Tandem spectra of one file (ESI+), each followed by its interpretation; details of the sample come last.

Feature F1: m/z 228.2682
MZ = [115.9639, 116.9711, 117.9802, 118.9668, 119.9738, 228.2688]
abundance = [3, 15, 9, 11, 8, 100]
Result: Reads as inorganic or metal-containing ion. Elutes at 709 s.

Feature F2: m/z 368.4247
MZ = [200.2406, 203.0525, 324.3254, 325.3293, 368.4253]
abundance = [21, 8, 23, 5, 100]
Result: Tentative composition C25H54N+. Elutes at 689 s.

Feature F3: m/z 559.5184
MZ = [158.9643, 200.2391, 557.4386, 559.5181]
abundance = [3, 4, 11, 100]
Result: The ion is C34H68N2NaO2+. This ion alone may not settle the call. Elutes at 712 s.

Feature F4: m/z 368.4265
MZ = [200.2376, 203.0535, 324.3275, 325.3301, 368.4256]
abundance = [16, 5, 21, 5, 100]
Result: Tentative composition C25H54N+. Elutes at 695 s.

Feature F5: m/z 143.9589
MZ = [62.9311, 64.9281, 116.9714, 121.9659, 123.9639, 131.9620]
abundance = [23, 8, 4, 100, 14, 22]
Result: Reads as inorganic or metal-containing ion. Elutes at 737 s.

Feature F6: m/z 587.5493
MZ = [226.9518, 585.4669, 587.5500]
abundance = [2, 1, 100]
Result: The ion is C36H72N2NaO2+. This ion alone may not settle the call. Elutes at 782 s.

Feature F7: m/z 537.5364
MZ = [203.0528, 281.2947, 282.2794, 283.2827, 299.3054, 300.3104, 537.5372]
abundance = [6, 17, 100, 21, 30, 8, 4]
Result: Tentatively N-[2-(hexadecanoylamino)ethyl]hexadecanamide, CCCCCCCCCCCCCCCC(=O)NCCNC(=O)CCCCCCCCCCCCCCC or a related isomer (C34H68N2O2, [M+H]+). Class: Fatty Acyls. Elutes at 717 s.
Annotated peaks: 537.5372 precursor; 299.3054 C18H39N2O+; 282.2794 C18H36NO+; 281.2947 C18H37N2+
Structure candidates for C34H68N2O2 [M+H]+, most likely first: N-[2-(hexadecanoylamino)ethyl]hexadecanamide, CCCCCCCCCCCCCCCC(=O)NCCNC(=O)CCCCCCCCCCCCCCC (0.68); none of these (0.32)

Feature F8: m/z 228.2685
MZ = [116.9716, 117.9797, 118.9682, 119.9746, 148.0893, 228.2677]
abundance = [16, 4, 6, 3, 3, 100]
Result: Reads as inorganic or metal-containing ion. Elutes at 740 s.

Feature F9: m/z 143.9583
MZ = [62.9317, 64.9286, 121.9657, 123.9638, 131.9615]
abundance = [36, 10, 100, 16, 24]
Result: Reads as inorganic or metal-containing ion. Elutes at 768 s.

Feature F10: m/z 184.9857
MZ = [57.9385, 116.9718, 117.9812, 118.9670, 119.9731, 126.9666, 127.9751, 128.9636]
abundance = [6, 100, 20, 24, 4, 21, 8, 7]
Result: Reads as inorganic or metal-containing ion. Elutes at 714 s.

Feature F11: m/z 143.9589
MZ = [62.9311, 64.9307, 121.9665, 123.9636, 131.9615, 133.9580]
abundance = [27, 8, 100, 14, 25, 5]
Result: Reads as inorganic or metal-containing ion. Elutes at 706 s.

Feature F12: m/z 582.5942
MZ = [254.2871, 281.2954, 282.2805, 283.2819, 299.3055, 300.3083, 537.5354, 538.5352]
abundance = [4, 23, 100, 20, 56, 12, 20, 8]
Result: Likely N-[2-(hexadecanoylamino)ethyl]octadecanamide, CCCCCCCCCCCCCCCCCC(=O)NCCNC(=O)CCCCCCCCCCCCCCC or a close isomer (C36H72N2O2, [M+NH4]+). Elutes at 719 s.
Annotated peaks: 537.5354 C34H69N2O2+ loss of C2H7N; 299.3055 C18H39N2O+; 282.2805 C18H36NO+; 281.2954 C18H37N2+
Structure candidates for C36H72N2O2 [M+NH4]+, most likely first: N-[2-(hexadecanoylamino)ethyl]octadecanamide, CCCCCCCCCCCCCCCCCC(=O)NCCNC(=O)CCCCCCCCCCCCCCC (0.71); none of these (0.29)

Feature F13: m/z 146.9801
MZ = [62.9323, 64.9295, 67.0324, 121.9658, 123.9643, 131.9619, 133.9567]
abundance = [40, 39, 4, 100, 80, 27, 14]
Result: Reads as inorganic or metal-containing ion. Elutes at 738 s.

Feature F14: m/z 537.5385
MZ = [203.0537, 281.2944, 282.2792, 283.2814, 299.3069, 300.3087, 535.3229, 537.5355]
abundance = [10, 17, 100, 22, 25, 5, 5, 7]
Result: Tentatively N-[2-(hexadecanoylamino)ethyl]hexadecanamide, CCCCCCCCCCCCCCCC(=O)NCCNC(=O)CCCCCCCCCCCCCCC or a related isomer (C34H68N2O2, [M+H]+). Class: Fatty Acyls. Elutes at 716 s.
Annotated peaks: 537.5355 precursor; 299.3069 C18H39N2O+; 282.2792 C18H36NO+; 281.2944 C18H37N2+
Structure candidates for C34H68N2O2 [M+H]+, most likely first: N-[2-(hexadecanoylamino)ethyl]hexadecanamide, CCCCCCCCCCCCCCCC(=O)NCCNC(=O)CCCCCCCCCCCCCCC (0.38); none of these (0.62)

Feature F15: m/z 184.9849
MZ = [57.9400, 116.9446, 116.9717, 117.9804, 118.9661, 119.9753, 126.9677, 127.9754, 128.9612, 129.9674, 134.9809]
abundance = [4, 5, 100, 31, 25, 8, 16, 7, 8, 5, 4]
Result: Reads as inorganic or metal-containing ion. Elutes at 722 s.

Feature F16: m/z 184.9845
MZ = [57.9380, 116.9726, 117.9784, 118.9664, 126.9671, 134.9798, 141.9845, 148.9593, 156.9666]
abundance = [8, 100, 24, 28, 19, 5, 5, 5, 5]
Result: Reads as inorganic or metal-containing ion. Elutes at 754 s.

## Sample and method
MS platform: maXis
Run type: blank
Method: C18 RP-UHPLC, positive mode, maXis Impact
Study: GFOP - Food - Plate8 normalLQ
